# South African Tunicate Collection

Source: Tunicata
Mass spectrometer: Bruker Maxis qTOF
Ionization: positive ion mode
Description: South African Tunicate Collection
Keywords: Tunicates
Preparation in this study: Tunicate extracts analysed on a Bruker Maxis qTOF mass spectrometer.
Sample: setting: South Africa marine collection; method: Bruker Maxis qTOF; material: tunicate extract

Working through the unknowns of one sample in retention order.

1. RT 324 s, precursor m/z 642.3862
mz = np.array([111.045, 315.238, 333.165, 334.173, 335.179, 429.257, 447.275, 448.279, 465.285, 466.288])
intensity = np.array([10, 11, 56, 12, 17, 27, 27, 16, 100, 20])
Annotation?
Small ions: 111.045 C6H7O2+.

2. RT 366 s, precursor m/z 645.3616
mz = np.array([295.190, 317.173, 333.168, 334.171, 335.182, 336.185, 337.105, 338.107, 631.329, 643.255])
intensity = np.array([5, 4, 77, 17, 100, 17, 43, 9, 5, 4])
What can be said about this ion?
Tentative formulas, best first: C29H58O13P+ (score 0.10, explains 85%).

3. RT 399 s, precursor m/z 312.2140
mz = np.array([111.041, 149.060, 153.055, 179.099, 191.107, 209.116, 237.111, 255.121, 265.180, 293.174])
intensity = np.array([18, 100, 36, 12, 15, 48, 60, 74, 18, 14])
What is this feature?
Ion formula probably C17H30NO4+. A better scan would help confirm this.

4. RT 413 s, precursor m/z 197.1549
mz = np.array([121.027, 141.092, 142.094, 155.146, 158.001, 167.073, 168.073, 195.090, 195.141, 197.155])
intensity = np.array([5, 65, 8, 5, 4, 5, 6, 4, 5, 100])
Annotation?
Ion C12H21O2+, likely [M+H]+ of C12H20O2; structure open. A better scan would help confirm this.
Peaks:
141.092 C8H13O2+ loss of C4H8
197.155 C12H21O2+ precursor

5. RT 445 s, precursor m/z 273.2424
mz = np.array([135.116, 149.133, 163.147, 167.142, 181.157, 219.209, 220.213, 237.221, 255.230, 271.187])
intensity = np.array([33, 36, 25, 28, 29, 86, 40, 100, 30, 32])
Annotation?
Composition C16H33O3+; not identified further.

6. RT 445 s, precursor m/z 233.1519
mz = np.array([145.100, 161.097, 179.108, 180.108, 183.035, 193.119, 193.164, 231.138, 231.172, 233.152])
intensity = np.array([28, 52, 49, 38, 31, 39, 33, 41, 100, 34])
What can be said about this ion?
Composition C13H22NaO2+; not identified further. Another ion of the same compound would help confirm this. Much of the strong signal is not assigned to this ion.

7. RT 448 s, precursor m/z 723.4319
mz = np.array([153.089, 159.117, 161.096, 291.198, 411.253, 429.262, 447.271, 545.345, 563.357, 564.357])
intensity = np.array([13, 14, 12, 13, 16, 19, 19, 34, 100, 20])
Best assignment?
Ion formula probably C39H63O12+.
Peaks:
159.117 C12H15+
161.096 C11H13O+
291.198 C18H27O3+
411.253 C26H35O4+
429.262 C26H37O5+
447.271 C26H39O6+
545.345 C32H49O7+
563.357 C32H51O8+

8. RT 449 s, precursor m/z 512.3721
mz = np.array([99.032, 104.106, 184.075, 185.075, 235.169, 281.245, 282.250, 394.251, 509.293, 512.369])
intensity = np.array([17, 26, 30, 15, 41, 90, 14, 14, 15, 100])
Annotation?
Ion formula probably C25H55NO7P+.

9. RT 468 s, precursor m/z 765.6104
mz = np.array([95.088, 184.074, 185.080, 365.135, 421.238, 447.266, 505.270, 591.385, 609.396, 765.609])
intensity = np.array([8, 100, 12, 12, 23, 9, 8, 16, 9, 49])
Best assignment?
Probably PC 33:0, C41H82NO8P, as [M+NH4]+.
Peaks:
184.074 C5H15NO4P+
765.609 C41H86N2O8P+ precursor

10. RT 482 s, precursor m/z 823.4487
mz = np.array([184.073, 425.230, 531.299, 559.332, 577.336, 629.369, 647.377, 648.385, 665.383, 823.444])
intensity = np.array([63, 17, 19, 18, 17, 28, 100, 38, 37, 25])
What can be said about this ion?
No confident match or formula.

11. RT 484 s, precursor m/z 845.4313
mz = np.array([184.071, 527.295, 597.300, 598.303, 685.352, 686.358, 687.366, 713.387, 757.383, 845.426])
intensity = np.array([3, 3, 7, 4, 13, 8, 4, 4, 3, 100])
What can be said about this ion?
Losses from the precursor: C5H8O4 to 713.387.

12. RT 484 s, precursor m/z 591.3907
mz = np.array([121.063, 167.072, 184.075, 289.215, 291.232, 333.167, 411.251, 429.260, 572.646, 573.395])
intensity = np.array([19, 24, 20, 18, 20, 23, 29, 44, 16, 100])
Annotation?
No annotation.

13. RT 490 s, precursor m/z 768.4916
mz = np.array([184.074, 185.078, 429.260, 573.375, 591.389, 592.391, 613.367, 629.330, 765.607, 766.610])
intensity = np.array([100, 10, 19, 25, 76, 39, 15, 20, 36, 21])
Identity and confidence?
No confident match or formula.

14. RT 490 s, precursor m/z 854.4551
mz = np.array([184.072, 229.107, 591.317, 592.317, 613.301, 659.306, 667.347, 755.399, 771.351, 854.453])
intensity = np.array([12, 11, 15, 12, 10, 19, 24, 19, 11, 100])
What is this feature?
Unknown.

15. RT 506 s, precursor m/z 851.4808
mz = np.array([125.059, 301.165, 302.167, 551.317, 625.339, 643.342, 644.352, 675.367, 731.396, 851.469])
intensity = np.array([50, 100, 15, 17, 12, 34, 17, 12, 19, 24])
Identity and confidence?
Ion formula probably C45H71O15+.
Possible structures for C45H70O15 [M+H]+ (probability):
mandelalide I, CCCC(=O)OC1C(C)OC(OC2CC3CC(C)C=CC=CCC4OC(CC4C)C(O)CC4CC(O)(C(=O)O4)C(OC(=O)CCC)CC(C2)O3)C(OC)C1OC(=O)CCC 18%
other 82%
Peaks:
125.059 C7H9O2+
301.165 C15H25O6+
625.339 C29H53O14+
731.396 C40H59O12+

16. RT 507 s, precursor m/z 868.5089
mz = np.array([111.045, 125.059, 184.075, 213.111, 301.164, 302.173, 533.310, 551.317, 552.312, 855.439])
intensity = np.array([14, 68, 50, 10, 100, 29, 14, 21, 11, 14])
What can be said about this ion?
Not annotated.

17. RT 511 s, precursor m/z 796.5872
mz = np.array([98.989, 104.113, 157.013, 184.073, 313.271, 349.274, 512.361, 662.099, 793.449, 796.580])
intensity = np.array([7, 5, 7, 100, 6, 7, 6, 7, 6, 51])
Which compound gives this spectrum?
Ion formula probably C45H83NO8P+. Likely class: Glycerophospholipids.
Peaks:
157.013 C6H5O5+
184.073 C5H15NO4P+
349.274 C22H37O3+
796.580 C45H83NO8P+ precursor

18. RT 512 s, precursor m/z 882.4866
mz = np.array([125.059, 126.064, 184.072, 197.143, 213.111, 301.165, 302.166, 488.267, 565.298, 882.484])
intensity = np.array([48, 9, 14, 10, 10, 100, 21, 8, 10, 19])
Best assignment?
Ion formula probably C45H72NO16+.
Possible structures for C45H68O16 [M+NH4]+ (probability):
mandelalide K, CCCC(=O)OC1C(C)OC(OC2CC3CC(C)C=CC=CCC4OC(CC4C)C(OC(C)=O)CC4CC(O)(C(=O)O4)C(OC(C)=O)CC(C2)O3)C(OC)C1OC(=O)CCC 38%
other 62%
Peaks:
125.059 C7H9O2+
213.111 C11H17O4+
301.165 C15H25O6+
565.298 C30H45O10+
882.484 C45H72NO16+ precursor

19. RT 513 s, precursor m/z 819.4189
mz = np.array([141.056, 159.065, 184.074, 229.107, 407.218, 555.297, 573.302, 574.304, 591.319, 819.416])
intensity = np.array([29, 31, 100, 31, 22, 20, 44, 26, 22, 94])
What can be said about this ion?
No confident match or formula.

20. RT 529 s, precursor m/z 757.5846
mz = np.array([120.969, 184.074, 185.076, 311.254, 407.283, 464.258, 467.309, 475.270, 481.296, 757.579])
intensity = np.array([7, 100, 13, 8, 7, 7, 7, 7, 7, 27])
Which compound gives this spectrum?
A weak lead: PC O-34:4, C42H78NO7P, [M+NH4]+.
Peaks:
120.969 C2H2O4P+
184.074 C5H15NO4P+
757.579 C42H82N2O7P+ precursor

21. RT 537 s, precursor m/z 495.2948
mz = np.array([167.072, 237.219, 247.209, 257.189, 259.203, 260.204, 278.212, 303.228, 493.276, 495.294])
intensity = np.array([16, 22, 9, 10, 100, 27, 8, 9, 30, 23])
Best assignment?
Ion formula probably C27H43O8+. Possibly formed in the source. Much of the strong signal is not assigned to this ion.

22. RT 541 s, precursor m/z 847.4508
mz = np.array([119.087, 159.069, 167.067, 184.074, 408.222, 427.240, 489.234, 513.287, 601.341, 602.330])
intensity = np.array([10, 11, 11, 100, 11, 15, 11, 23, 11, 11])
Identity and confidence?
Small ions: 119.087 C9H11+.

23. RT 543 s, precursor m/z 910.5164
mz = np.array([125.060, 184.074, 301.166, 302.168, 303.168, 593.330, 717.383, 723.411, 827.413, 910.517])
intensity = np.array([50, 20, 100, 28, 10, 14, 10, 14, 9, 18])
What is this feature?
Ion C47H76NO16+, likely [M+NH4]+ of C47H72O16; structure open.
Possible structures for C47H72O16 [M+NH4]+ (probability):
mandelalide J, CCCC(=O)OC1C(C)OC(OC2CC3CC(C)C=CC=CCC4OC(CC4C)C(OC(C)=O)CC4CC(O)(C(=O)O4)C(OC(=O)CCC)CC(C2)O3)C(OC)C1OC(=O)CCC 38%
CCCC(=O)OC1C(C)OC(OC2CC3CC(C)C=CC=CCC4OC(CC4C)C(O)CC4CC(OC(C)=O)(C(=O)O4)C(OC(=O)CCC)CC(C2)O3)C(OC)C1OC(=O)CCC (in silico) 3%
other 59%
Peaks:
125.060 C7H9O2+
301.166 C15H25O6+
593.330 C32H49O10+
717.383 C39H57O12+
910.517 C47H76NO16+ precursor

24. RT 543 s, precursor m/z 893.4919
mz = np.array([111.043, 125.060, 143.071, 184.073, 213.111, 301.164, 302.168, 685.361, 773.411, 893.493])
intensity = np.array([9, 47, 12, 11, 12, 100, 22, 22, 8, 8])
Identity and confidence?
Ion formula probably C47H73O16+.
Possible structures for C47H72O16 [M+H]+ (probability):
mandelalide J, CCCC(=O)OC1C(C)OC(OC2CC3CC(C)C=CC=CCC4OC(CC4C)C(OC(C)=O)CC4CC(O)(C(=O)O4)C(OC(=O)CCC)CC(C2)O3)C(OC)C1OC(=O)CCC 17%
other 83%
Peaks:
111.043 C6H7O2+
125.060 C7H9O2+
143.071 C7H11O3+
213.111 C11H17O4+
301.164 C15H25O6+
773.411 C42H61O13+
893.493 C47H73O16+ precursor

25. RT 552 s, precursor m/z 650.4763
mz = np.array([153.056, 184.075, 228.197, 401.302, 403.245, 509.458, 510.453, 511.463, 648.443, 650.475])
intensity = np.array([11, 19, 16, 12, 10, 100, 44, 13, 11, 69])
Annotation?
Ion formula probably C34H69NO8P+. Likely class: Glycerophospholipids.
Peaks:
153.056 C8H9O3+
228.197 C13H26NO2+
403.245 C17H40O8P+
509.458 C32H61O4+
510.453 C31H60NO4+
650.475 C34H69NO8P+ precursor

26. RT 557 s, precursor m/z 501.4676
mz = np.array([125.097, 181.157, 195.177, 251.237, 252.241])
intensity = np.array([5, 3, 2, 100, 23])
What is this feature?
Possibly a dimer of the ion at 251.237. Tentative formulas, best first: C34H61O2+ (score 0.48, explains 46%).

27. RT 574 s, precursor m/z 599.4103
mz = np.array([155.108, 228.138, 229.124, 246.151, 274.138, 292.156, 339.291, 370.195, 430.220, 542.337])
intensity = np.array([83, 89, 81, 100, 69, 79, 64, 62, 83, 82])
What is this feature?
Ion formula probably C40H55O4+. The call may need more than this one scan. Much of the strong signal is not assigned to this ion.

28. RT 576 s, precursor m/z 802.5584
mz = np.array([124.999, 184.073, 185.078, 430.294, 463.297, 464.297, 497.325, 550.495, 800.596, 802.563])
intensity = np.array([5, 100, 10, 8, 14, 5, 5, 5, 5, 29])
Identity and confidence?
Ion formula probably C43H81NO10P+.
Peaks:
124.999 C2H6O4P+
184.073 C5H15NO4P+
497.325 C24H50O8P+
550.495 C31H69NO4P+
802.563 C43H81NO10P+ precursor

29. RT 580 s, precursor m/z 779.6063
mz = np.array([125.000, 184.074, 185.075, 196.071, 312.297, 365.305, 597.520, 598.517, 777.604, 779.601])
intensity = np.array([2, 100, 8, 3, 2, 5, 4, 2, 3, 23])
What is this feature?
Ion C45H84N2O6P+, likely [M+H]+ of C45H83N2O6P; structure open. Likely class: Sphingolipids.
Peaks:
184.074 C5H15NO4P+
365.305 C23H41O3+
779.601 C45H84N2O6P+ precursor

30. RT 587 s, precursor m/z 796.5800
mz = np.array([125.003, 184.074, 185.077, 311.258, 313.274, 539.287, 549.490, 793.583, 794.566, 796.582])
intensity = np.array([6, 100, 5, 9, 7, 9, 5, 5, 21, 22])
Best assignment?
Ion formula probably C45H83NO8P+. Likely class: Glycerophospholipids.
Peaks:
184.074 C5H15NO4P+
311.258 C19H35O3+
313.274 C19H37O3+
549.490 C35H65O4+
796.582 C45H83NO8P+ precursor

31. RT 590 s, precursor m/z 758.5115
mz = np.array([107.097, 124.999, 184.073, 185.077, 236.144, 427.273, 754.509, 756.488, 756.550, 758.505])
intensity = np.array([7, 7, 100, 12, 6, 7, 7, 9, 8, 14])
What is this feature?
Probably PC 36:7, C44H74NO8P, as [M+H-H2O]+.
Peaks:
184.073 C5H15NO4P+
236.144 C17H18N+
758.505 C44H73NO7P+ precursor

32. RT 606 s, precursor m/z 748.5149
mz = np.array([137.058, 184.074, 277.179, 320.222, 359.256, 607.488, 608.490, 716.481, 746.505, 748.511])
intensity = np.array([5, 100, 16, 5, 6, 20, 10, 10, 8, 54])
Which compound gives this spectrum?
Ion formula probably C39H75NO10P+.
Peaks:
184.074 C5H15NO4P+
277.179 C17H25O3+
320.222 C19H30NO3+
359.256 C23H35O3+
607.488 C37H68O4P+
748.511 C39H75NO10P+ precursor

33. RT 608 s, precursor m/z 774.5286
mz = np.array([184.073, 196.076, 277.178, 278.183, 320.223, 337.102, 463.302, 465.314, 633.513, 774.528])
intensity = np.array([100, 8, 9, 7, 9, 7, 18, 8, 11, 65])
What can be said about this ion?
Ion formula probably C41H77NO10P+. Likely class: Glycerophospholipids.
Peaks:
184.073 C5H15NO4P+
196.076 C13H10NO+
277.178 C17H25O3+
320.223 C19H30NO3+
465.314 C27H46O4P+
633.513 C39H69O6+
774.528 C41H77NO10P+ precursor

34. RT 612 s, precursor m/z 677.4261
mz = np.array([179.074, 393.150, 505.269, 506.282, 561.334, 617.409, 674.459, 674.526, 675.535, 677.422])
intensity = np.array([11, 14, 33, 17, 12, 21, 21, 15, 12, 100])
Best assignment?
Losses from the precursor: C2H4O2 to 617.409.
